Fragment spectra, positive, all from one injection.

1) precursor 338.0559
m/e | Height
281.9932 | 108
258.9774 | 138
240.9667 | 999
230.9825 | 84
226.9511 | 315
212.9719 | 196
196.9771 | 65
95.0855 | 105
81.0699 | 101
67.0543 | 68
Likely inorganic or metal-containing ion. Elutes at 6.0 min.

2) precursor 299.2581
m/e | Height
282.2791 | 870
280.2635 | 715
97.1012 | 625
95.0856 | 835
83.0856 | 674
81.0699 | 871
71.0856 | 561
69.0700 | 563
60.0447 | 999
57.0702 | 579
Likely formula C18H34O3 ([M+H]+, ion C18H35O3+). Elutes at 6.0 min.
Annotated peaks: 97.1012: C7H13+; 95.0856: C7H11+; 83.0856: C6H11+; 81.0699: C6H9+; 71.0856: C5H11+; 69.0700: C5H9+; 57.0702: C4H9+
Chance of each structure for C18H34O3 [M+H]+: FA 18:1+1O, CCCCCCCCC1OC1CCCCCCCC(=O)O 8%; none of these 92%

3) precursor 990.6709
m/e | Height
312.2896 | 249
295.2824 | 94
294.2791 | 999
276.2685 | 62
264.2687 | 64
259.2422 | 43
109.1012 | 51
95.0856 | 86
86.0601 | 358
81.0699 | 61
Fragments with one fitting formula: 109.1012 C8H13+, 95.0856 C7H11+, 86.0601 C4H8NO+, 81.0699 C6H9+. Elutes at 6.1 min.

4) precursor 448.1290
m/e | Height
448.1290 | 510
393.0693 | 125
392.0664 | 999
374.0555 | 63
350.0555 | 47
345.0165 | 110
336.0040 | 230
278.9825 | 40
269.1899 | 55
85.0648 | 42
Likely metal adduct ion. Elutes at 6.1 min.

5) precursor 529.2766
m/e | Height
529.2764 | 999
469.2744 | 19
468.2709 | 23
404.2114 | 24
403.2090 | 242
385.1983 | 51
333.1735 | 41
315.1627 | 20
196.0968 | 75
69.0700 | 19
Likely formula C28H42O8 ([M+Na]+, ion C28H42NaO8+). A better scan would help confirm this. Elutes at 6.1 min.
Annotated peaks: 529.2764: C28H42NaO8+ (precursor); 403.2090: C21H32NaO6+; 385.1983: C21H30NaO5+; 69.0700: C5H9+

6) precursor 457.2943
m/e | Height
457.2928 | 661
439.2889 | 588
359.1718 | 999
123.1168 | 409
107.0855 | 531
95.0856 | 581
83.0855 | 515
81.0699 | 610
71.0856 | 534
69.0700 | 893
Best ion formula, uncertain: C28H41O5+. A better scan would help confirm this. Elutes at 6.1 min.
Annotated peaks: 457.2928: C28H41O5+ (precursor); 123.1168: C9H15+; 107.0855: C8H11+; 95.0856: C7H11+; 83.0855: C6H11+; 81.0699: C6H9+; 71.0856: C5H11+; 69.0700: C5H9+

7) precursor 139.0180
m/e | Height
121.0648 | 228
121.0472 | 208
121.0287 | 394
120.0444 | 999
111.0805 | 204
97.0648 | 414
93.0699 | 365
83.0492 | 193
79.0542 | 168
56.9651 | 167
Likely calcium adduct ion: CaC4H7N2O+. A better scan would help confirm this. Elutes at 6.2 min.

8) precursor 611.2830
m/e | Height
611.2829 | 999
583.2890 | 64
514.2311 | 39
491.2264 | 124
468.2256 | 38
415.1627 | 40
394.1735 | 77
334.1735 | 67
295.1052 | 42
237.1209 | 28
Best ion formula, uncertain: C33H40N4NaO6+. Elutes at 6.2 min.
Annotated peaks: 611.2829: C33H40N4NaO6+ (precursor); 583.2890: C32H40N4NaO5+; 514.2311: C28H33N3NaO5+; 491.2264: C25H32N4NaO5+; 468.2256: C27H31N3NaO3+; 394.1735: C20H25N3NaO4+; 334.1735: C15H25N3NaO4+; 295.1052: C15H16N2NaO3+; 237.1209: C10H18N2NaO3+
Chance of each structure for C33H40N4O6 [M+Na]+: CC(C)C1NC(=O)C2CCCN2C(=O)C(Cc2ccccc2)NC(=O)C(Cc2ccccc2)OC(=O)C2CCCN2C1=O (in silico) 13%; none of these 87%

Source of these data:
Organism or sample type: Alternaria
MS platform: Q Exactive
Study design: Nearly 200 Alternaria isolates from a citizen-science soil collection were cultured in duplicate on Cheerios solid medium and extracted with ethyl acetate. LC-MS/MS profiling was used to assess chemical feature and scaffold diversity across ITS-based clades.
Material: fungal culture extract
Extract: ethyl acetate
Time: 3 weeks
Method: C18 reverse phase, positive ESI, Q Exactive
Project: Chemical and Genetic Fungal Diversity
